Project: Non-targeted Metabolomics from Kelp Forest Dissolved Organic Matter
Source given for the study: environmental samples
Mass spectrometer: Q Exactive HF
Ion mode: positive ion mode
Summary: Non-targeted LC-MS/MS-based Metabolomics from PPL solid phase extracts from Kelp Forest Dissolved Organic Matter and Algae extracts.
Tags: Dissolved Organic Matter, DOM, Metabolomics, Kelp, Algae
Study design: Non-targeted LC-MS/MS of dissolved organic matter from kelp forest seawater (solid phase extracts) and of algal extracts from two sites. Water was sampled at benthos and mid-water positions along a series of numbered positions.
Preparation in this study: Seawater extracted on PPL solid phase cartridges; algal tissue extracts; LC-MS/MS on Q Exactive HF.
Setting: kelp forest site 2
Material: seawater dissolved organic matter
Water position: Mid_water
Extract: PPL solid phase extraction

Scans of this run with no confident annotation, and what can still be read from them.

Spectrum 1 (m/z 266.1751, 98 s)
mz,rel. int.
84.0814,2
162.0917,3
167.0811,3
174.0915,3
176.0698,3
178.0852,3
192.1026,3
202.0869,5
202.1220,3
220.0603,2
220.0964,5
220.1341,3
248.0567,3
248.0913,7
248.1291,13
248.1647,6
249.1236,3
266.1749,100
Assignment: C15H24NO3+; most likely C15H23NO3 as [M+H]+. No structure assigned.

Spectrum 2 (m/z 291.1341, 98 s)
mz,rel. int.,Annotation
88.0762,6,C4H10NO+
110.0604,6,C6H8NO+ (C9H11NO3 lost)
166.1224,6,C10H16NO+ (C5H3NO3 lost)
171.0805,6,C12H11O+ (C3H8N2O3 lost)
173.0605,4,C11H9O2+ (C4H10N2O2 lost)
216.9286,18,
229.0974,4,C13H13N2O2+ (C2H6O2 lost)
229.1344,8,C14H17N2O+ (CH2O3 lost)
231.1130,4,C13H15N2O2+ (C2H4O2 lost)
245.0862,7,
245.1280,6,
247.1083,8,C13H15N2O3+ (C2H4O lost)
247.1441,7,C14H19N2O2+ (CO2 lost)
259.1079,8,C14H15N2O3+ (CH4O lost)
273.0506,4,
273.0869,9,
273.1234,33,C15H17N2O3+ (H2O lost)
291.1349,100,C15H19N2O4+ (precursor)
Assignment: C15H19N2O4+; most likely C15H18N2O4 as [M+H]+. No structure assigned.

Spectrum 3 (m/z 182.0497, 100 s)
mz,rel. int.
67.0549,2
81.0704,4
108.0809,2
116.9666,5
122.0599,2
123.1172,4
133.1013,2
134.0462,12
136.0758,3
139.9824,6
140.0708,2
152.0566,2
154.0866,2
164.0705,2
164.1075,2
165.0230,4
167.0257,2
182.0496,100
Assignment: C6H8N5S+; most likely C6H7N5S as [M+H]+. No structure assigned.

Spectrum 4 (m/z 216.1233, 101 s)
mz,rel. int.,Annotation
55.0549,6,C4H7+ (C6H11NO4 lost)
58.0659,5,C3H8N+ (C7H10O4 lost)
67.0548,5,C5H7+ (C5H11NO4 lost)
70.0657,9,C4H8N+ (C6H10O4 lost)
83.0495,9,C5H7O+ (C5H11NO3 lost)
85.0654,6,C5H9O+ (C5H9NO3 lost)
101.0235,4,C4H5O3+ (C6H13NO lost)
111.0442,9,C6H7O2+ (C4H11NO2 lost)
124.0759,6,C7H10NO+ (C3H8O3 lost)
129.0549,7,C6H9O3+ (C4H9NO lost)
152.0706,5,C8H10NO2+ (C2H8O2 lost)
154.1230,16,C9H16NO+ (CH2O3 lost)
170.0812,14,C8H12NO3+ (C2H6O lost)
171.0552,13,
188.0706,4,
198.0766,34,
198.1118,4,
216.1227,100,C10H18NO4+ (precursor)
Assignment: The ion is C10H18NO4+.

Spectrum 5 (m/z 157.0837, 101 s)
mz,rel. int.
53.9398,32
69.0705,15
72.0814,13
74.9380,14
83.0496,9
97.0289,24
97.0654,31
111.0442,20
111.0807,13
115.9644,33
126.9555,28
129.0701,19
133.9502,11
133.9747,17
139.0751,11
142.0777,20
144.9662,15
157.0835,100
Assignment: Fragments with one fitting formula: 111.0442 C6H7O2+, 97.0289 C5H5O2+, 83.0496 C5H7O+. No formula scored well. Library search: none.

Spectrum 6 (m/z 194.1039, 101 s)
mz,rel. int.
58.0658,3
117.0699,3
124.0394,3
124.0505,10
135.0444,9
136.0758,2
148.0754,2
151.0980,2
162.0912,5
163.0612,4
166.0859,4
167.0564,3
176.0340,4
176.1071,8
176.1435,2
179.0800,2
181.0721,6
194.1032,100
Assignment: C8H12N5O+; most likely C8H11N5O as [M+H]+. No structure assigned.

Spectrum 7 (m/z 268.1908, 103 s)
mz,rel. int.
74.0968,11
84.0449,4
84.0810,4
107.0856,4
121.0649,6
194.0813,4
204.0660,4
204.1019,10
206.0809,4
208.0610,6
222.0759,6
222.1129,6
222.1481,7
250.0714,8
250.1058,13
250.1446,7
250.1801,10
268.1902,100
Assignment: Tentative composition C15H26NO3+.

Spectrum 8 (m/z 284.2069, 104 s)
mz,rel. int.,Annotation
70.0656,5,
74.0970,7,
89.0603,100,C4H9O2+ (C8H21NO4 lost)
109.0654,5,C7H9O+ (C5H21NO5 lost)
133.0862,62,C6H13O3+ (C6H17NO3 lost)
151.0967,4,C6H15O4+ (C6H15NO2 lost)
176.1062,4,
177.1119,8,
178.0858,4,
192.0654,4,
219.7620,7,
220.0980,5,
223.1229,3,
239.1491,44,C10H23O6+ (C2H7N lost)
240.1503,4,
266.0663,5,
266.1031,8,
266.1407,5,
Assignment: Tentatively 3,6,9,12,15-Pentaoxaheptadecan-1-ol, CCOCCOCCOCCOCCOCCO (C12H26O6, [M+NH4]+). Class: Organooxygen compounds.
Structure candidates for C12H26O6 [M+NH4]+, most likely first: 3,6,9,12,15-Pentaoxaheptadecan-1-ol, CCOCCOCCOCCOCCOCCO (0.51); other (0.49)

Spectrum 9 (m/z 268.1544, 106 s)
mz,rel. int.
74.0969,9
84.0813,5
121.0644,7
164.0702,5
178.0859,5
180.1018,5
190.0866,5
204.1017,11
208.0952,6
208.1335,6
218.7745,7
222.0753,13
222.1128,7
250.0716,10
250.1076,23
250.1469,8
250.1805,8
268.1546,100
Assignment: C14H22NO4+; most likely C14H21NO4 as [M+H]+. No structure assigned.

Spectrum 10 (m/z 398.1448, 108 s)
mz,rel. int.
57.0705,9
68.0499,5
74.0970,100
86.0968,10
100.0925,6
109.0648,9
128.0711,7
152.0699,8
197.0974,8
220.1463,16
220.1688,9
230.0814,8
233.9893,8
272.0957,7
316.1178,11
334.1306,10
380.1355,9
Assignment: Precursor loses CH2O2 + H2O to 334.1306. Fragments with one fitting formula: 128.0711 C6H10NO2+, 109.0648 C7H9O+, 86.0968 C5H12N+, 74.0970 C4H12N+, 68.0499 C4H6N+, 57.0705 C4H9+. Tentative formulas, best first: C19H28NO4S2+ 0.09. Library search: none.

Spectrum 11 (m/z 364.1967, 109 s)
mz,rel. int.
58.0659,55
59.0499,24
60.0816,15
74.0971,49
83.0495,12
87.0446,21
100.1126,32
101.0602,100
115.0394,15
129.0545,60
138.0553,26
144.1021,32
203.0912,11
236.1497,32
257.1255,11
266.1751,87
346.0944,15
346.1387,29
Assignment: Tentative formulas, best first: C16H30NO8+ 0.67. If C16H30NO8+: peaks explained: 266.1751 C15H24NO3+, 236.1497 C10H22NO5+, 203.0912 C9H15O5+, 129.0545 C6H9O3+, 115.0394 C5H7O3+, 101.0602 C5H9O2+, 87.0446 C4H7O2+, 83.0495 C5H7O+, 59.0499 C3H7O+. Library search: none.

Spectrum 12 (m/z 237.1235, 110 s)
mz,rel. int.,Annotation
93.0702,11,C7H9+ (C5H8N2O3 lost)
105.0699,11,C8H9+ (C4H8N2O3 lost)
121.0646,10,C8H9O+ (C4H8N2O2 lost)
135.0803,12,C9H11O+ (C3H6N2O2 lost)
145.0647,11,C10H9O+ (C2H8N2O2 lost)
149.0595,19,C9H9O2+ (C3H8N2O lost)
163.0743,18,
173.0964,10,
177.0539,10,
177.0910,11,C11H13O2+ (CH4N2O lost)
179.0815,12,C9H11N2O2+ (C3H6O lost)
191.0697,15,
191.1187,15,C11H15N2O+ (CH2O2 lost)
213.9220,10,
219.1123,64,
219.1496,18,
219.8060,10,
237.1234,100,C12H17N2O3+ (precursor)
Assignment: The ion is C12H17N2O3+.
Structure candidates for C12H16N2O3 [M+H]+, most likely first: Cyclobarbital, CCC1(C2=CCCCC2)C(=O)NC(=O)NC1=O (0.09); Hexobarbital, CN1C(=O)NC(=O)C(C)(C2=CCCCC2)C1=O (0.06); other (0.85)

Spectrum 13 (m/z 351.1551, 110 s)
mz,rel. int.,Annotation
74.0970,20,C4H12N+
158.0815,17,C7H12NO3+ (C10H11NO3 lost)
185.0957,6,C13H13O+ (C4H10N2O5 lost)
187.0753,8,C12H11O2+ (C5H12N2O4 lost)
242.1049,7,
259.0978,8,C15H15O4+ (C2H8N2O2 lost)
260.1165,10,C14H16N2O3+•
273.1215,6,
287.0942,13,
301.1184,30,C16H17N2O4+ (CH6O2 lost)
305.1103,13,
315.1320,7,
319.1289,88,C16H19N2O5+ (CH4O lost)
333.0145,6,
333.1059,20,
333.1459,24,C17H21N2O5+ (H2O lost)
334.0906,6,
351.1545,100,C17H23N2O6+ (precursor)
Assignment: C17H23N2O6+; most likely C17H22N2O6 as [M+H]+. No structure assigned. A better scan would help confirm this.

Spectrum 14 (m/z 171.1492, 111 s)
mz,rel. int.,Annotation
55.0549,10,C4H7+ (C5H12N2O lost)
72.0450,74,C3H6NO+ (C6H13N lost)
79.0546,4,C6H7+ (C3H12N2O lost)
83.0495,7,C5H7O+ (C4H12N2 lost)
83.0861,29,C6H11+ (C3H8N2O lost)
89.0714,100,C3H9N2O+ (C6H10 lost)
97.0286,4,
97.0651,7,C6H9O+ (C3H10N2 lost)
107.9509,4,
111.0441,13,
111.0805,4,
125.0601,17,
128.0620,4,
143.0854,9,
148.9770,16,
153.0550,11,
156.0934,6,
171.1492,90,C9H19N2O+ (precursor)
Assignment: Tentatively 3-Cyclohexyl-1,1-dimethylurea, CN(C)C(=O)NC1CCCCC1 (C9H18N2O, [M+H]+).
Structure candidates for C9H18N2O [M+H]+, most likely first: 3-Cyclohexyl-1,1-dimethylurea, CN(C)C(=O)NC1CCCCC1 (0.53); other (0.47)

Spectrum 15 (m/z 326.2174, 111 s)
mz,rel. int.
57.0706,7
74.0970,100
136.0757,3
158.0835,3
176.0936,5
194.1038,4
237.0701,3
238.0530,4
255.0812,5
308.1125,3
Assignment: Fragments with one fitting formula: 74.0970 C4H12N+. Tentative formulas, best first: C14H32NO7+ 0.25. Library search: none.

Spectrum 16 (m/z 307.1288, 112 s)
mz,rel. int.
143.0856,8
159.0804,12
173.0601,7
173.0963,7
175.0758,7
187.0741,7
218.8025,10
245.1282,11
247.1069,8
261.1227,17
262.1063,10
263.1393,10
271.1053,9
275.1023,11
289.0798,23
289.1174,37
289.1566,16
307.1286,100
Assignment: The ion is C15H19N2O5+. A better scan would help confirm this.

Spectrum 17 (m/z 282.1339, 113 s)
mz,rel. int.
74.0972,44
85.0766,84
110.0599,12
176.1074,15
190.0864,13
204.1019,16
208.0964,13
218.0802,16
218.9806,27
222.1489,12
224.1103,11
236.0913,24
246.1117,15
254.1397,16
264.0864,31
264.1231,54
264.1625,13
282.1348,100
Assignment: The ion is C14H20NO5+. A better scan would help confirm this.

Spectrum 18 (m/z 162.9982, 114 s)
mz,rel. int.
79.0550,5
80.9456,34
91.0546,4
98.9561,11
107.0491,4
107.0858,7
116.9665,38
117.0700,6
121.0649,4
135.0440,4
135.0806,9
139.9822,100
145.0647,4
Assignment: Likely inorganic or metal-containing ion. A better scan would help confirm this.

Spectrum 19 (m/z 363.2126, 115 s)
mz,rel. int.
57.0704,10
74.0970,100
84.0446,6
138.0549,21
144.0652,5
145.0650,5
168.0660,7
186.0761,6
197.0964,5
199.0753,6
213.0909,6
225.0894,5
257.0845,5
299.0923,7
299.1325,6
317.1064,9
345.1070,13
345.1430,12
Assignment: Fragments with one fitting formula: 84.0446 C4H6NO+, 74.0970 C4H12N+, 57.0704 C4H9+. Tentative formulas, best first: C16H31N2O7+ 0.20. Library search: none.

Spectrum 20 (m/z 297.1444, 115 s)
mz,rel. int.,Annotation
95.0495,12,C6H7O+
109.0647,15,C7H9O+ (C7H12N2O4 lost)
110.0609,28,C6H8NO+ (C8H13NO4 lost)
119.0857,15,C9H11+ (C5H10N2O5 lost)
124.0762,24,C7H10NO+ (C7H11NO4 lost)
135.0803,14,C9H11O+ (C5H10N2O4 lost)
147.0804,16,C10H11O+ (C4H10N2O4 lost)
159.0804,15,C11H11O+ (C3H10N2O4 lost)
161.0591,13,
163.0751,15,C10H11O2+ (C4H10N2O3 lost)
187.0748,18,
191.0696,17,
233.0819,16,C13H13O4+ (CH8N2O lost)
237.1219,14,
261.1209,14,
279.0965,19,
279.1331,42,
297.1444,100,C14H21N2O5+ (precursor)
Assignment: Tentative composition C14H21N2O5+.

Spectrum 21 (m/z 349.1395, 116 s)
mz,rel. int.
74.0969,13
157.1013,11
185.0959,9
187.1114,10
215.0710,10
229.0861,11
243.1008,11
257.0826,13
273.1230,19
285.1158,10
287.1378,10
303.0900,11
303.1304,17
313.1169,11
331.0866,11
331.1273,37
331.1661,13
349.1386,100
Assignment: Tentative composition C17H21N2O6+. A better scan would help confirm this.

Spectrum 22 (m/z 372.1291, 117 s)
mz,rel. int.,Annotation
57.0705,11,C4H9+
70.0658,6,
74.0971,100,
86.0971,7,
98.0603,5,
136.0765,7,
152.0708,6,C8H10NO2+
175.0746,6,
187.0758,6,C12H11O2+ (C4H11NO7 lost)
201.0921,6,C13H13O2+ (C3H9NO7 lost)
217.0864,7,C13H13O3+ (C3H9NO6 lost)
218.8268,6,
223.7990,6,
245.0802,9,
252.0863,6,
272.0930,6,C15H14NO4+ (CH8O5 lost)
291.0875,8,C15H15O6+ (CH7NO3 lost)
301.1092,6,
Assignment: Tentative composition C16H22NO9+. The call may need more than this one scan.

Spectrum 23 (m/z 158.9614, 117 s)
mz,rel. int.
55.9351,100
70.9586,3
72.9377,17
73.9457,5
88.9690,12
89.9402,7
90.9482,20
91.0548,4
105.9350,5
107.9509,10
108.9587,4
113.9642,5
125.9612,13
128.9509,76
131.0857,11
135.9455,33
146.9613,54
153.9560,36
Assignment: Likely inorganic or metal-containing ion.

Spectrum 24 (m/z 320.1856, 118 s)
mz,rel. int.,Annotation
70.0657,2,C4H8N+
74.0970,6,C4H12N+
83.0495,2,C5H7O+
84.0812,3,C5H10N+
88.0397,2,C3H6NO2+
136.0759,2,C8H10NO+ (C10H16O3 lost)
183.0779,2,
188.1085,2,C12H14NO+ (C6H12O3 lost)
219.0868,5,
234.1497,2,C14H20NO2+ (C4H6O2 lost)
258.1495,2,C16H20NO2+ (C2H6O2 lost)
274.1104,4,
275.1373,3,
285.0888,2,
302.1048,3,
302.1424,3,
302.1757,4,C18H24NO3+ (H2O lost)
320.1854,100,C18H26NO4+ (precursor)
Assignment: Tentative composition C18H26NO4+.

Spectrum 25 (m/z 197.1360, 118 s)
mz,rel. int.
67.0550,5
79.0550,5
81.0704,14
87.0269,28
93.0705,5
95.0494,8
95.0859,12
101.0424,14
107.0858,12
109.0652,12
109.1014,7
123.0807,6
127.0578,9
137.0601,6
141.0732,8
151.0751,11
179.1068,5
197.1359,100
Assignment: Precursor loses C4H8 to 141.0732. Fragments with one fitting formula: 109.1014 C8H13+, 107.0858 C8H11+, 95.0859 C7H11+, 93.0705 C7H9+, 81.0704 C6H9+. No formula scored well. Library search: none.
